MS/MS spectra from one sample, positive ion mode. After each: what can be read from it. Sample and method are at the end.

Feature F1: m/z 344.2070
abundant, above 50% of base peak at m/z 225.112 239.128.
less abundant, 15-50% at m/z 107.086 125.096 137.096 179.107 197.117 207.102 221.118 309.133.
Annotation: Main product ions: 239.128 C13H19O4+, 225.112 C12H17O4+. Ion C17H30NO6+, likely [M+NH4]+ of C17H26O6; structure open. Estimated probability 0.76. tR 5.9 min.

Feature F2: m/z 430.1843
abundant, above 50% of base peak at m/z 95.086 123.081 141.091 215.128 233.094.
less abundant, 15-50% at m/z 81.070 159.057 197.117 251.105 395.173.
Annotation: Best ion formula, uncertain: C21H29NNaO7+. Another ion of the same compound would help confirm this. Estimated probability 0.69. tR 5.8 min.

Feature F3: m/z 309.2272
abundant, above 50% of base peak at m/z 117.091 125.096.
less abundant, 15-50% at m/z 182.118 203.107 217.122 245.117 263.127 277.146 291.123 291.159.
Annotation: Best ion formula, uncertain: C15H33O6+. A better scan would help confirm this. tR 5.5 min.

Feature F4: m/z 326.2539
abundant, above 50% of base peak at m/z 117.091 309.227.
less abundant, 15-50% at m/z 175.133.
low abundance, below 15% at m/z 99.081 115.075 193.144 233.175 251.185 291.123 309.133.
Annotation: Precursor loses NH3 to 309.227. Main product ions: 309.227 C15H33O6+, 175.133 C9H19O3+, 117.091 C6H13O2+. [M+NH4]+ of C15H32O6; a weak lead is PPG (5), CC(O)COC(C)COC(C)COC(C)COC(C)CO or something close to it. Likely class: Organooxygen compounds. Estimated probability 0.57. tR 5.3 min.
Structure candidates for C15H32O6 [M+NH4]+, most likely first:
- PPG (5), CC(O)COC(C)COC(C)COC(C)COC(C)CO, p=33%
- OCCCOCCCOCCCOCCCOCCCO, p=22%
- CC(O)COCC(C)OCC(C)OCC(C)OCC(C)O (in silico), p=6%
- CC(O)COC(C)COCC(C)OCC(C)OCC(C)O, p=4%
- CC(O)COCC(C)OC(C)COCC(C)OC(C)CO, p=3%
- other, p=32%

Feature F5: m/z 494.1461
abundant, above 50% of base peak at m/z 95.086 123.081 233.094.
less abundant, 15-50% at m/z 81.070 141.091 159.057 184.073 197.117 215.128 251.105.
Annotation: Low-mass fragments fit 141.091 C8H13O2+, 123.081 C8H11O+, 95.086 C7H11+, 81.070 C6H9+. No formula scored well. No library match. tR 5.3 min.

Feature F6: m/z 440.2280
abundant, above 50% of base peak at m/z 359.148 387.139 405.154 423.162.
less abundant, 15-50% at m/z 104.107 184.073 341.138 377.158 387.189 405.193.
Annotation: Low-mass fragments fit 104.107 C5H14NO+. Often a marker: 104.107 (choline); isomers are possible. No formula scored well. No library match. tR 5.5 min.

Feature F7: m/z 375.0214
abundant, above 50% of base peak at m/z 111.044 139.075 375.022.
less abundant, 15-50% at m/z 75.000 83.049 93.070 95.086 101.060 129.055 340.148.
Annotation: Low-mass fragments fit 139.075 C8H11O2+, 129.055 C6H9O3+, 111.044 C6H7O2+, 93.070 C7H9+, 83.049 C5H7O+. Formula candidates: C15H11N4O4S2+ (75% of fragment height). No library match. tR 5.6 min.

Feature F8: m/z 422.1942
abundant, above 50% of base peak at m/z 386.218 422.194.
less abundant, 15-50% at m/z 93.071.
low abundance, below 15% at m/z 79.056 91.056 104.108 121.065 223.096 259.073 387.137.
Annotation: Precursor loses HCl to 386.218. Low-mass fragments fit 121.065 C8H9O+. No formula scored well. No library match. tR 5.8 min.

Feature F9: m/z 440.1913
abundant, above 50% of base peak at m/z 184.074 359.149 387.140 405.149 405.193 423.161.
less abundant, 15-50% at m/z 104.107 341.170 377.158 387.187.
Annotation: Low-mass fragments fit 104.107 C5H14NO+. Often a marker: 104.107 (choline); isomers are possible. No formula scored well. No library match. tR 5.5 min.

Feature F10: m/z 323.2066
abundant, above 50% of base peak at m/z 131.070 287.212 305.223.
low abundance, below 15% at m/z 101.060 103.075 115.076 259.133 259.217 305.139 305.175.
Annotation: Best ion formula, uncertain: C15H31O7+. A better scan would help confirm this. tR 5.6 min.

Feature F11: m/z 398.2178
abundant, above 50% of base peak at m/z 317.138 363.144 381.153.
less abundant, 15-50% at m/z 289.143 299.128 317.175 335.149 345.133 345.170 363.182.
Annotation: Precursor loses H2O + NH3 to 363.182. Fragments: 363.182 C20H27O6+, 345.170 C20H25O5+, 335.149 C18H23O6+, 317.175 C19H25O4+, 317.138 C18H21O5+, 299.128 C18H19O4+. Ion C20H32NO7+, likely [M+NH4]+ of C20H28O7; structure open. Estimated probability 0.96. tR 5.5 min.

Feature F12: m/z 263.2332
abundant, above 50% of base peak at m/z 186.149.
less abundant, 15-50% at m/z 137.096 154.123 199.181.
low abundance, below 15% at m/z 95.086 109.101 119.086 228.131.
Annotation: Formula candidates: C13H31N2O3+ (63% of fragment height). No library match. tR 5.7 min.

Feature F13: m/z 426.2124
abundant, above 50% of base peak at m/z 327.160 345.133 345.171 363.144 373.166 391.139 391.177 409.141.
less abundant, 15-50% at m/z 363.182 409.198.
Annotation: Assigned ions: 345.171 C20H25O5+, 345.133 C19H21O6+. Ion C21H32NO8+, likely [M+NH4]+ of C21H28O8; structure open. Estimated probability 0.96. tR 5.4 min.

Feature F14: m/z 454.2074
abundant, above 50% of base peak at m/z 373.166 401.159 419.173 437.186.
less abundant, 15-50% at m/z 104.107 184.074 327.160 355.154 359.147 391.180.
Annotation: Low-mass fragments fit 104.107 C5H14NO+. Often a marker: 104.107 (choline); isomers are possible. No formula scored well. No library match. tR 5.5 min.

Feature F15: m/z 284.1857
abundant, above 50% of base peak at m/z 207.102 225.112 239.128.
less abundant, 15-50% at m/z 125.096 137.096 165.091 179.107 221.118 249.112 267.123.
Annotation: Precursor loses C2H7N to 239.128, C3H9N to 225.112. Main product ions: 239.128 C13H19O4+, 225.112 C12H17O4+. Ion C15H26NO4+, likely [M+NH4]+ of C15H22O4; structure open. Estimated probability 0.79. tR 6.0 min.

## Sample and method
Source given for the study: Ocean Environmental Samples
MS platform: Q Exactive
Sample: method: Q Exactive
Title: 220420 EcoHABMBARI0421 EnvMetabOrbi
Tags: Ocean
Accession: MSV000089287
